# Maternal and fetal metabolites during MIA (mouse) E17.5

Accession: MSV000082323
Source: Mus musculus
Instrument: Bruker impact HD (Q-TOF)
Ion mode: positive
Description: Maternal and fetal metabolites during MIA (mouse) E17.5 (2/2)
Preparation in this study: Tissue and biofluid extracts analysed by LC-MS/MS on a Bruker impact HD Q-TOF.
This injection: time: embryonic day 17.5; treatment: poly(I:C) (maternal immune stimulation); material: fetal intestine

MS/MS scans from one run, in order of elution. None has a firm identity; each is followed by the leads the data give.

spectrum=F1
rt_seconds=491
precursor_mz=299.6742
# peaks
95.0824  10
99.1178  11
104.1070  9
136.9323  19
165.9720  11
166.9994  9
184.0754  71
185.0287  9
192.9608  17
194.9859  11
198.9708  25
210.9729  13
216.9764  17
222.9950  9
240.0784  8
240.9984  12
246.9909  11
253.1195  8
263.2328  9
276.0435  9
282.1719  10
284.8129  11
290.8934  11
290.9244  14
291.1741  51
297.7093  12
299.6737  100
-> By mass alone: 99.1178 C7H15+.

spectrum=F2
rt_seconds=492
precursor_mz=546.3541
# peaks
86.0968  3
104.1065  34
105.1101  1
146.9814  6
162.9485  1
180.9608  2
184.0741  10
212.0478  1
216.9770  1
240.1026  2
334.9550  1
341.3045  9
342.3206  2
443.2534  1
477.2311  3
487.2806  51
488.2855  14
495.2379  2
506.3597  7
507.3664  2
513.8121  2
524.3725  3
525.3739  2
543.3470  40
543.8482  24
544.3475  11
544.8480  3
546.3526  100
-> Likely the lipid LPC 18:0 (C26H54NO7P, [M+Na]+). Estimated probability 0.86.
Assigned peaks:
- 86.0968 = C5H12N+
- 104.1065 = C5H14NO+
- 146.9814 = C2H5NaO4P+
- 341.3045 = C21H41O3+
- 487.2806 = C23H45NaO7P+ loss of C3H9N
- 546.3526 = precursor

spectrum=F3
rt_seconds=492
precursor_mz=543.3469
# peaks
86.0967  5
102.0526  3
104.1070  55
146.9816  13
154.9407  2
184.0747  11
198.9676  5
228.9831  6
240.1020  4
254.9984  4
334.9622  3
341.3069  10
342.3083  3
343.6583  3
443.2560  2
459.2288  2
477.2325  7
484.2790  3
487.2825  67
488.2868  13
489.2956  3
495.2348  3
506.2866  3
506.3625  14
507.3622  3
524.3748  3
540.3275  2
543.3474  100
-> By mass alone: 104.1070 C5H14NO+, 86.0967 C5H12N+.

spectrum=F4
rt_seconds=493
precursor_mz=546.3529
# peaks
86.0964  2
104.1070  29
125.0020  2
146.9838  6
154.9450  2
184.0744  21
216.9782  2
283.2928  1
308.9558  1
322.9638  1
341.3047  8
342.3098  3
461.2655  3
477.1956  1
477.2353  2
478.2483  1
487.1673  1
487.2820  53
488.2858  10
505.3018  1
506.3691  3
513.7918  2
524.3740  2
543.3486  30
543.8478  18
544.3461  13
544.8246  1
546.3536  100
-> Likely the lipid LPC 18:0 (C26H54NO7P, [M+Na]+). Estimated probability 0.84.
Assigned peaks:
- 104.1070 = C5H14NO+
- 146.9838 = C4H4O4P+
- 341.3047 = C21H41O3+
- 461.2655 = C21H43NaO7P+ loss of C5H11N
- 487.2820 = C23H45NaO7P+ loss of C3H9N
- 546.3536 = precursor

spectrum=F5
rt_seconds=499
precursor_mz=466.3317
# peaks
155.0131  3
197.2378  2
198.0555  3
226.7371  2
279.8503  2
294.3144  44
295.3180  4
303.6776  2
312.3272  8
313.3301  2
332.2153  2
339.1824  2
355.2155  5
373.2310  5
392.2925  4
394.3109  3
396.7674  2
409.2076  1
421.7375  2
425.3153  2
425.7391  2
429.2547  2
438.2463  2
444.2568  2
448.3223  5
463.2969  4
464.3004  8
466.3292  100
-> Ion formula probably C23H49NO6P+.

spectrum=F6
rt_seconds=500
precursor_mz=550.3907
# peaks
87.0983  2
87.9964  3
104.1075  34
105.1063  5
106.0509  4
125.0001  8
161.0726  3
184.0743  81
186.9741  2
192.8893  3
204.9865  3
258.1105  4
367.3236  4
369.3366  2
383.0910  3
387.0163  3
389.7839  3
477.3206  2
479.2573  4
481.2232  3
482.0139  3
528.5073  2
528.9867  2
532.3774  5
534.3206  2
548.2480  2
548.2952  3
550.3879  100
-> Lipid LPC 20:1 (C28H56NO7P, [M+H]+); chains and positions are not fixed. A better scan would help confirm this. Estimated probability 0.93.
Assigned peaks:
- 104.1075 = C5H14NO+
- 106.0509 = C3H8NO3+
- 125.0001 = C2H6O4P+
- 184.0743 = C5H15NO4P+
- 258.1105 = C8H21NO6P+
- 532.3774 = C28H55NO6P+ loss of H2O
- 550.3879 = precursor

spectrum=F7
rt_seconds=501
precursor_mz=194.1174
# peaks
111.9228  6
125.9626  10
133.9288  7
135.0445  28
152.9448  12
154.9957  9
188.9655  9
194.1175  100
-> Ion formula probably C11H16NO2+.

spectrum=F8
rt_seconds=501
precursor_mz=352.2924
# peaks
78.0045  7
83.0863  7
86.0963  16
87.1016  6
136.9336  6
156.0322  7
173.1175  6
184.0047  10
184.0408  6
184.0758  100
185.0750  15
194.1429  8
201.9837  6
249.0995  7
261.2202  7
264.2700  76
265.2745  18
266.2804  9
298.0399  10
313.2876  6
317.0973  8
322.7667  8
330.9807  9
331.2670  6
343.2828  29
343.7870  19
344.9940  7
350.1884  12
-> By mass alone: 86.0963 C5H12N+, 83.0863 C6H11+.

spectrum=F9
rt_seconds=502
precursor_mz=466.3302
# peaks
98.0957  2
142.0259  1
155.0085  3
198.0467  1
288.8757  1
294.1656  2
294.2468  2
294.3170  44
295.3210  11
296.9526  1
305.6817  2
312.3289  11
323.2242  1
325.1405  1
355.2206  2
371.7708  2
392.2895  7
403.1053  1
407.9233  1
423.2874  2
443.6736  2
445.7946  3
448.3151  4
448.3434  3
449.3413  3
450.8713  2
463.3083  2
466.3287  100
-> Tentatively the lipid LPE O-18:1 (C23H48NO6P, [M+H]+). A better scan would help confirm this. Estimated probability 0.69.
Assigned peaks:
- 98.0957 = C6H12N+
- 294.3170 = C20H40N+
- 423.2874 = C21H44O6P+ loss of C2H5N
- 466.3287 = precursor

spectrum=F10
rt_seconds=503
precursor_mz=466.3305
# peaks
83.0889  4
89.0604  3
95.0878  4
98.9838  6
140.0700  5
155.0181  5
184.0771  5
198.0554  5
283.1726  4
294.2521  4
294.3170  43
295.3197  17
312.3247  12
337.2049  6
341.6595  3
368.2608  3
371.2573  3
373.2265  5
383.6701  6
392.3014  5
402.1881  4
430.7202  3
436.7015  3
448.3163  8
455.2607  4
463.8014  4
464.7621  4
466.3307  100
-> Likely the lipid LPE O-18:1 (C23H48NO6P, [M+H]+).

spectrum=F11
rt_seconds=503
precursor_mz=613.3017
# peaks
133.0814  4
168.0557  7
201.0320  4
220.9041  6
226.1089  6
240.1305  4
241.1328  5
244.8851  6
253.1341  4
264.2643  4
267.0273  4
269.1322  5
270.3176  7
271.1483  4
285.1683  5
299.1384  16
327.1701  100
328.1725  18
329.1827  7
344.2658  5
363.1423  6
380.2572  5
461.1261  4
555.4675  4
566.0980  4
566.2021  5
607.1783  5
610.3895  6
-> Ion C35H41N4O6+, likely [M+H]+ of C35H40N4O6; structure open. Class: Tetrapyrroles and derivatives. A better scan would help confirm this. Estimated probability 0.78.
Assigned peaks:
- 168.0557 = C10H6N3+
- 226.1089 = C11H16NO4+
- 241.1328 = C15H17N2O+
- 253.1341 = C16H17N2O+
- 269.1322 = C21H17+
- 299.1384 = C17H19N2O3+
- 327.1701 = C19H23N2O3+
- 329.1827 = C14H25N4O5+
Structure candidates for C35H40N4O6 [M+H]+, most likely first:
- C=CC1=C(C)C(=C(C)c2[nH]c(C(C)c3[nH]c(C=C4NC(=O)C(C)=C4C=C)c(C)c3CCC(=O)O)c(CCC(=O)O)c2C)NC1=O: 12%
- none of these: 88%

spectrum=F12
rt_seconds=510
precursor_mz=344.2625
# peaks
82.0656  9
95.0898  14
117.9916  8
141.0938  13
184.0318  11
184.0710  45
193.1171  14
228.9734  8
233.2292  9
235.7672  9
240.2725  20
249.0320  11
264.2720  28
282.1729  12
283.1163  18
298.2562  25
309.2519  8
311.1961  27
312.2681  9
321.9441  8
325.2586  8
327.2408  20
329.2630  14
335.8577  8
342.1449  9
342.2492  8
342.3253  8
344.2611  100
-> Precursor loses CH2O2 to 298.2562. By mass alone: 82.0656 C5H8N+.

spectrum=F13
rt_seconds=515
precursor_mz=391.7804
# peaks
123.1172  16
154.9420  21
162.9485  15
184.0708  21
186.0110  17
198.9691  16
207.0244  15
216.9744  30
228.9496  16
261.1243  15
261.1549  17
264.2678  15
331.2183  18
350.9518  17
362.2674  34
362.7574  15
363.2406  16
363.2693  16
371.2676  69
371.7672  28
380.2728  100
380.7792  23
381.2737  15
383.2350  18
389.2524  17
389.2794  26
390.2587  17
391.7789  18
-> By mass alone: 123.1172 C9H15+.

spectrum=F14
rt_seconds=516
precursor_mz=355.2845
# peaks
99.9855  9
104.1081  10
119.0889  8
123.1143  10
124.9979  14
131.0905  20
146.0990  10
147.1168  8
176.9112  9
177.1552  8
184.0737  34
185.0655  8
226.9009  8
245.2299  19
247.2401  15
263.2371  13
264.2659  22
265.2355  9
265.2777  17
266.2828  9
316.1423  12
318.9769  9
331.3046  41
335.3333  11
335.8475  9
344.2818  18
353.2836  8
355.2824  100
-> By mass alone: 147.1168 C11H15+, 104.1081 C5H14NO+.

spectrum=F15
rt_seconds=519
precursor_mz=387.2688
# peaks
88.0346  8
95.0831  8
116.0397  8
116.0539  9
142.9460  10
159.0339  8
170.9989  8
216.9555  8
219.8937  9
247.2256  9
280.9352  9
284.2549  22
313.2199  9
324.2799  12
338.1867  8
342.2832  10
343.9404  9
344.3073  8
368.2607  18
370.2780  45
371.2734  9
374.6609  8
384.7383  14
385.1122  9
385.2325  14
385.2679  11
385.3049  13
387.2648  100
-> No confident match or formula.

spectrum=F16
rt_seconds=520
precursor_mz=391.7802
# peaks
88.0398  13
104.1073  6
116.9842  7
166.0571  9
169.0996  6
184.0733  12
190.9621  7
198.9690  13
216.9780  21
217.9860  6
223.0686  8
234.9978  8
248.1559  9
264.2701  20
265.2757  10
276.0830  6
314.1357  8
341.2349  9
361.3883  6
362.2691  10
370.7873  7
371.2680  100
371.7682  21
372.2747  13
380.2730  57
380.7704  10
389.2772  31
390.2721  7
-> By mass alone: 104.1073 C5H14NO+, 88.0398 C3H6NO2+.

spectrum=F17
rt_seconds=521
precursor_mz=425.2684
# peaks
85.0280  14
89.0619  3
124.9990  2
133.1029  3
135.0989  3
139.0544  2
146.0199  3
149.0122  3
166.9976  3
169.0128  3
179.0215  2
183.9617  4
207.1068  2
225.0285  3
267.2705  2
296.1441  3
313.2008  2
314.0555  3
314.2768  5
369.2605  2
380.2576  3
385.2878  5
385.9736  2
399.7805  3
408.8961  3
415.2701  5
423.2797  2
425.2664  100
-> Ion formula probably C25H38NaO4+. Another ion of the same compound would help confirm this.

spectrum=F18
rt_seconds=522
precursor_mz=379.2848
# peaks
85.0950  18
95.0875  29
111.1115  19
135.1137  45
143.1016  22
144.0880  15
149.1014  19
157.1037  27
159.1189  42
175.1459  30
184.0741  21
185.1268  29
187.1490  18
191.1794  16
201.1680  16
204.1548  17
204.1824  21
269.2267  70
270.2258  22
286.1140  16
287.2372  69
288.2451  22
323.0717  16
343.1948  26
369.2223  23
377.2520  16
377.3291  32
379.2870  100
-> Not annotated.

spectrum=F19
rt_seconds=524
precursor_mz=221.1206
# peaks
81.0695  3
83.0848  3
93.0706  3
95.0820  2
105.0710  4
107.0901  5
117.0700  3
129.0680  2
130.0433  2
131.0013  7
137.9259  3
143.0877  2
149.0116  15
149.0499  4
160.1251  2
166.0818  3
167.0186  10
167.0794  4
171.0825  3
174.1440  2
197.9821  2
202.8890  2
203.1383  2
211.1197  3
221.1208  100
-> By mass alone: 83.0848 C6H11+.
